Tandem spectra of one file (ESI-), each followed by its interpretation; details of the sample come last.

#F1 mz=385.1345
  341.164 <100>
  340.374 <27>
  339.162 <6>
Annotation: Ion formula C14H25O12-; adduct and structure open. This ion alone may not settle the call. Much of the strong signal is not assigned to this ion. RT 1395 s. Energy setting: 35.

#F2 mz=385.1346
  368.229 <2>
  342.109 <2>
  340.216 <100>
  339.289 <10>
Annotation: Ion formula probably C14H25O12-. This ion alone may not settle the call. Much of the strong signal is not assigned to this ion. RT 1454 s. Energy setting: 35.

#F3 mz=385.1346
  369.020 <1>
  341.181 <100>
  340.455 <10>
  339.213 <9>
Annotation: Ion formula C14H25O12-; adduct and structure open. This ion alone may not settle the call. Much of the strong signal is not assigned to this ion. RT 1507 s. Energy setting: 35.

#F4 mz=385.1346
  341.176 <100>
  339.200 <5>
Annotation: Ion formula C14H25O12-; adduct and structure open. This ion alone may not settle the call. Much of the strong signal is not assigned to this ion. RT 1510 s. Energy setting: 35.

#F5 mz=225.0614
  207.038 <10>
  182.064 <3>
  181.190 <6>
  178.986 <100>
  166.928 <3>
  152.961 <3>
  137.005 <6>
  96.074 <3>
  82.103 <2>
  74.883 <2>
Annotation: Ion formula C7H13O8-; adduct and structure open. This scan alone may not settle the call. Much of the strong signal is not assigned to this ion. The spectrum may be mixed. RT 1463 s. Energy setting: 35.

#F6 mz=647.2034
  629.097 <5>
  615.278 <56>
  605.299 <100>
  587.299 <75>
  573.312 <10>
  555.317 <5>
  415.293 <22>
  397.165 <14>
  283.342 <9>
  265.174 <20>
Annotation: Ion formula probably C24H39O20-. This scan alone may not settle the call. Much of the strong signal is not assigned to this ion. RT 1482 s. Energy setting: 35.

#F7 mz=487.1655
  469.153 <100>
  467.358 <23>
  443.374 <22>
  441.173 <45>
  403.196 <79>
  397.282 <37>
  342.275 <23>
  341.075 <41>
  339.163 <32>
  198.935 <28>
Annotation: Ion formula probably C18H31O15-. This scan alone may not settle the call. Much of the strong signal is not assigned to this ion. RT 1409 s. Energy setting: 35.

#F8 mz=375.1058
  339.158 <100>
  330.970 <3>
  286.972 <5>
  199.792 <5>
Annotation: Ion formula probably C13H24ClO10-. This ion alone may not settle the call. Much of the strong signal is not assigned to this ion. RT 1379 s. Energy setting: 35.

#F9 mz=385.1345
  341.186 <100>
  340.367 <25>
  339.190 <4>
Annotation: Ion formula C14H25O12-; adduct and structure open. This ion alone may not settle the call. Much of the strong signal is not assigned to this ion. RT 1392 s. Energy setting: 35.

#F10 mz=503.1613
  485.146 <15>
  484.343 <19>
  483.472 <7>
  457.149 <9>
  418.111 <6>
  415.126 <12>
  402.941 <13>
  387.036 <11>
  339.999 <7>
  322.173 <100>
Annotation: Candidate ion formulas, none certain: C31H23N2O5-, score 0.25. RT 1426 s. Energy setting: 35.

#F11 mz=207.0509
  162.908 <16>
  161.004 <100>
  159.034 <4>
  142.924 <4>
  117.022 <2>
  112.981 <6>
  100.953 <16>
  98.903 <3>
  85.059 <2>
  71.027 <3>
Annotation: Ion formula probably C7H11O7-. This ion alone may not settle the call. Much of the strong signal is not assigned to this ion. RT 1412 s. Energy setting: 35.

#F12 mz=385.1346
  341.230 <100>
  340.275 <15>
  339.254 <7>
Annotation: Ion formula C14H25O12-; adduct and structure open. This ion alone may not settle the call. Much of the strong signal is not assigned to this ion. RT 1327 s. Energy setting: 35.

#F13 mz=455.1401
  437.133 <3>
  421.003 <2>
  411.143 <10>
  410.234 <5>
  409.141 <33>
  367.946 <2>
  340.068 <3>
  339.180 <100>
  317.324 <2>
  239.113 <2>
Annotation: Candidate ion formulas, none certain: C21H29O7P2-, score 0.75. Top candidate: [M-H]- of C21H30O7P2. RT 1482 s. Energy setting: 35.

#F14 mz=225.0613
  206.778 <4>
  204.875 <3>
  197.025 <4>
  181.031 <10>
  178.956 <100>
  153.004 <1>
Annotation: Ion formula C7H13O8-; adduct and structure open. This scan alone may not settle the call. Much of the strong signal is not assigned to this ion. RT 1364 s. Energy setting: 35.

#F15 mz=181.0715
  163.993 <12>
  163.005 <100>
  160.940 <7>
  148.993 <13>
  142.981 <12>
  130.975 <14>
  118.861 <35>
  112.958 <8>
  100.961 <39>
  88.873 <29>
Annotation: Ion formula probably C6H13O6-. Much of the strong signal is not assigned to this ion. RT 1435 s. Energy setting: 35.

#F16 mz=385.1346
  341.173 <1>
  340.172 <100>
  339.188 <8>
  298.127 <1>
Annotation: Ion formula C14H25O12-; adduct and structure open. This ion alone may not settle the call. Much of the strong signal is not assigned to this ion. RT 1388 s. Energy setting: 35.

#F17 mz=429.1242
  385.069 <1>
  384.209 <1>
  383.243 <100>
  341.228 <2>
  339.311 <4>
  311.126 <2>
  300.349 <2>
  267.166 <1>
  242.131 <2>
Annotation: Ion formula probably C15H25O14-. This scan alone may not settle the call. Much of the strong signal is not assigned to this ion. RT 1425 s. Energy setting: 35.

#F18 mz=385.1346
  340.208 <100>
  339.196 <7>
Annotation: Ion formula C14H25O12-; adduct and structure open. This ion alone may not settle the call. Much of the strong signal is not assigned to this ion. RT 1486 s. Energy setting: 35.

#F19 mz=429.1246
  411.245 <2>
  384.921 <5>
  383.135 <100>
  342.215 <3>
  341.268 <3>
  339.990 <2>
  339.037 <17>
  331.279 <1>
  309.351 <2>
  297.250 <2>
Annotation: Candidate ion formulas, none certain: C26H19F2N2S-, score 0.11. RT 1395 s. Energy setting: 35.

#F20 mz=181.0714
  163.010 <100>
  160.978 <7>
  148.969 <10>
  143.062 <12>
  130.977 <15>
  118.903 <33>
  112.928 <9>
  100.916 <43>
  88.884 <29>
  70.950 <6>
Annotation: Ion formula probably C6H13O6-. This scan alone may not settle the call. Much of the strong signal is not assigned to this ion. RT 1473 s. Energy setting: 35.

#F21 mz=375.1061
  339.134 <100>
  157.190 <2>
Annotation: Ion formula C13H24ClO10-; adduct and structure open. This ion alone may not settle the call. Much of the strong signal is not assigned to this ion. RT 1492 s. Energy setting: 35.

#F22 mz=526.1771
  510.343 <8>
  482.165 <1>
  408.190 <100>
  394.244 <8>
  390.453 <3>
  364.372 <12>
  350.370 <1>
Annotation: Candidate ion formulas, none certain: C33H24N3O4-, score 0.09. RT 1370 s. Energy setting: 35.

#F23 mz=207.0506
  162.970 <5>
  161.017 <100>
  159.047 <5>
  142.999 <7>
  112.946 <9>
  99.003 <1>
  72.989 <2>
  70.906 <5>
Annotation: Ion formula probably C7H11O7-. Much of the strong signal is not assigned to this ion. The spectrum may be mixed. RT 1381 s. Energy setting: 35.

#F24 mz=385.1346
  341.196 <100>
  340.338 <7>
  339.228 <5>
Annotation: Ion formula C14H25O12-; adduct and structure open. This ion alone may not settle the call. Much of the strong signal is not assigned to this ion. RT 1471 s. Energy setting: 35.

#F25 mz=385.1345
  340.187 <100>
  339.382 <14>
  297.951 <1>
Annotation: Ion formula C14H25O12-; adduct and structure open. This ion alone may not settle the call. Much of the strong signal is not assigned to this ion. RT 1385 s. Energy setting: 35.

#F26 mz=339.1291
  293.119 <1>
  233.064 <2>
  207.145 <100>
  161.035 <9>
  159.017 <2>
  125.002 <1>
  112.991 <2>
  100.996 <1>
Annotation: Ion formula C13H23O10-; adduct and structure open. This scan alone may not settle the call. Much of the strong signal is not assigned to this ion. RT 1331 s. Energy setting: 35.

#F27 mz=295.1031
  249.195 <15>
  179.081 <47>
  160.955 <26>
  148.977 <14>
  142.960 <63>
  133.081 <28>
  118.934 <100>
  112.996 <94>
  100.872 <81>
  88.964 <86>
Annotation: Ion formula C11H19O9-; adduct and structure open. This scan alone may not settle the call. Much of the strong signal is not assigned to this ion. RT 1507 s. Energy setting: 35.

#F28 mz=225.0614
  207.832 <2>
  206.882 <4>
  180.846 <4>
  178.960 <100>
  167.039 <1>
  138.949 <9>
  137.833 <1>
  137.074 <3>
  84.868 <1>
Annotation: Ion formula C7H13O8-; adduct and structure open. This scan alone may not settle the call. Much of the strong signal is not assigned to this ion. RT 1396 s. Energy setting: 35.

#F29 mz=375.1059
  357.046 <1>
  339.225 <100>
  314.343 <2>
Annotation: Ion formula C13H24ClO10-; adduct and structure open. This ion alone may not settle the call. Much of the strong signal is not assigned to this ion. RT 1490 s. Energy setting: 35.

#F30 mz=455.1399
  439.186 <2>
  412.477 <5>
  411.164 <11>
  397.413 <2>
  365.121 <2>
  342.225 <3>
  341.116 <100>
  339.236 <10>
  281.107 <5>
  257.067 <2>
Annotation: Candidate ion formulas, none certain: C22H23N4O5S-, score 0.12. RT 1457 s. Energy setting: 35.

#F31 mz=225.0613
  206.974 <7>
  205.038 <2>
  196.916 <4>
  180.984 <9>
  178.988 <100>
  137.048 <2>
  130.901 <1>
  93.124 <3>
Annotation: Ion formula probably C7H13O8-. This scan alone may not settle the call. Much of the strong signal is not assigned to this ion. The spectrum may be mixed. RT 1429 s. Energy setting: 35.

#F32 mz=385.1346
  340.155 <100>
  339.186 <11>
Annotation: Ion formula C14H25O12-; adduct and structure open. This ion alone may not settle the call. Much of the strong signal is not assigned to this ion. RT 1488 s. Energy setting: 35.

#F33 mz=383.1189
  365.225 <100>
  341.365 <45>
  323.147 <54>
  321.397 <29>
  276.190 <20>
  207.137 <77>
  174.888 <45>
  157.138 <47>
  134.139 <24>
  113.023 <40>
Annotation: Unknown. RT 1383 s. Energy setting: 35.

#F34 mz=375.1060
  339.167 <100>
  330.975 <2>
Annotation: Ion formula probably C13H24ClO10-. This ion alone may not settle the call. Much of the strong signal is not assigned to this ion. RT 1346 s. Energy setting: 35.

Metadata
Listed for the study as a whole: Petroselinum crispum, blank sample
Acquired on: LTQ-FT (Thermo Fisher Scientific)
This injection: organism: Petroselinum crispum; tissue: root; cultivar: Paramount
Dataset: LC-MS analysis of parsley
Repository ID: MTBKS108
